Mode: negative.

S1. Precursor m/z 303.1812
M [5-20%]:
113.0606 [C6H9O2-] 132.1601 165.0772 [C6H13O5-] 185.0840 194.8857
Vs [50-100%]:
59.0139 [C2H3O2-] 87.0091 [C3H3O3-]
Identity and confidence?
Ion formula probably C15H27O6-. The spectrum may be mixed. RT = 6.1 min Collision energy 30.

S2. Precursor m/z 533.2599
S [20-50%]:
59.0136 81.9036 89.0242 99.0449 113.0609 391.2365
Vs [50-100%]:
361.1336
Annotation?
Ion formula probably C25H41O12-. This ion alone may not settle the call. The spectrum may be mixed. RT = 6.1 min Collision energy 30.

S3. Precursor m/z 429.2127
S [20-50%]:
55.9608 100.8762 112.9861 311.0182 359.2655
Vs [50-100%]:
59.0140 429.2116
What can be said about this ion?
Composition C21H33O9-; not identified further. A better scan would help confirm this. The spectrum may be mixed. RT = 6.1 min Collision energy 30.

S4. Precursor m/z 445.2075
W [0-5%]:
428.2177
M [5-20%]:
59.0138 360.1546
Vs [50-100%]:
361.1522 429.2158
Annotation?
Ion formula probably C21H33O10-. A better scan would help confirm this. The spectrum may be mixed. RT = 6.1 min Collision energy 30.

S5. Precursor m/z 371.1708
S [20-50%]:
87.0091 [C3H3O3-] 97.0659 [C6H9O-] 102.1005 113.0603 [C6H9O2-] 136.1783 143.0717 [C7H11O3-]
Vs [50-100%]:
59.0140 [C2H3O2-]
What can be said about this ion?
Ion formula probably C18H27O8-. The spectrum may be mixed. RT = 6.1 min Collision energy 30.

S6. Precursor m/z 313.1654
M [5-20%]:
57.0346 [C3H5O-] 127.0398 [C6H7O3-] 196.9565
S [20-50%]:
87.0089 [C3H3O3-] 91.0221 313.1670 [precursor]
Vs [50-100%]:
59.0139 [C2H3O2-]
What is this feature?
Ion formula probably C16H25O6-. A better scan would help confirm this. The spectrum may be mixed. RT = 6.2 min Collision energy 30.

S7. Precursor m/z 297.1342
Vs [50-100%]:
57.0347 [C3H5O-] 59.0138 [C2H3O2-] 215.0926 [C10H15O5-]
Annotation?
Ion formula probably C15H21O6-. The spectrum may be mixed. RT = 6.2 min Collision energy 30.

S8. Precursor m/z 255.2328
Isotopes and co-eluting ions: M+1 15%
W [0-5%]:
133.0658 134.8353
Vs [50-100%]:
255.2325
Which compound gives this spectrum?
Composition C16H31O2-; not identified further. A better scan would help confirm this. RT = 6.2 min Collision energy 30.

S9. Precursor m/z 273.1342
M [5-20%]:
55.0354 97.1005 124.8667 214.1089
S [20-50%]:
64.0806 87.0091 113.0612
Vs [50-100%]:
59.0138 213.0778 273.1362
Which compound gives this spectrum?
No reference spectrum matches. No confident formula. The spectrum may be mixed. RT = 6.2 min Collision energy 30.

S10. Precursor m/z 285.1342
S [20-50%]:
50.9990 87.0021 267.0316 267.1969
Vs [50-100%]:
57.0346 [C3H5O-] 59.0137 [C2H3O2-] 87.0086 [C3H3O3-] 285.1332 [precursor]
What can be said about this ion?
Ion formula probably C14H21O6-. The spectrum may be mixed. RT = 6.2 min Collision energy 30.

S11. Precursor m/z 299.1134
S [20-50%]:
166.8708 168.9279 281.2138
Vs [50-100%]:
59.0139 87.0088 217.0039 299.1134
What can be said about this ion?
Ion formula probably C14H19O7-. A better scan would help confirm this. The spectrum may be mixed. RT = 6.2 min Collision energy 30.

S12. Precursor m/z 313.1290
M [5-20%]:
56.0225 82.8857
S [20-50%]:
87.0089 [C3H3O3-] 91.0226 283.3017
Vs [50-100%]:
59.0137 [C2H3O2-]
Best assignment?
Ion formula probably C15H21O7-. A better scan would help confirm this. The spectrum may be mixed. RT = 6.2 min Collision energy 30.

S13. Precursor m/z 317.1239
S [20-50%]:
57.0346 [C3H5O-] 87.0088 [C3H3O3-] 113.0604 [C6H9O2-] 143.0722 [C7H11O3-]
Vs [50-100%]:
59.0138 [C2H3O2-] 99.0450 [C5H7O2-]
What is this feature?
Ion formula probably C14H21O8-. The spectrum may be mixed. RT = 6.2 min Collision energy 30.

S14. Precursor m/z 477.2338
M [5-20%]:
57.0348 [C3H5O-]
S [20-50%]:
97.0658 [C6H9O-] 253.9020
Vs [50-100%]:
59.0138 [C2H3O2-]
Annotation?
Ion formula probably C22H37O11-. The spectrum may be mixed. RT = 6.2 min Collision energy 30.

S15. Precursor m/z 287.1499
W [0-5%]:
68.9980 179.8802
M [5-20%]:
87.0088 [C3H3O3-] 185.9620 227.9740
Vs [50-100%]:
59.0138 [C2H3O2-]
What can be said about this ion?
Ion formula probably C14H23O6-. The spectrum may be mixed. RT = 6.2 min Collision energy 30.

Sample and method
Organism or sample type: Caenorhabditis elegans
Mass spectrometer: Thermo Orbitrap ID-X Tribrid
Study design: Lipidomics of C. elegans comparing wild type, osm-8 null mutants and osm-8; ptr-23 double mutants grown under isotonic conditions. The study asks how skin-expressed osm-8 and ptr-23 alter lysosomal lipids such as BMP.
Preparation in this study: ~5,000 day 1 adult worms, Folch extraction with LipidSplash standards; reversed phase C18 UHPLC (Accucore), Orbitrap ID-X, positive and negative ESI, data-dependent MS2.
Time: day 1 adult
Medium: NGM plates with OP50, 51 mM NaCl
Genotype: wild type
Method: negative mode lipidomics, C18
Material: whole worms (day 1 adults)
Dataset: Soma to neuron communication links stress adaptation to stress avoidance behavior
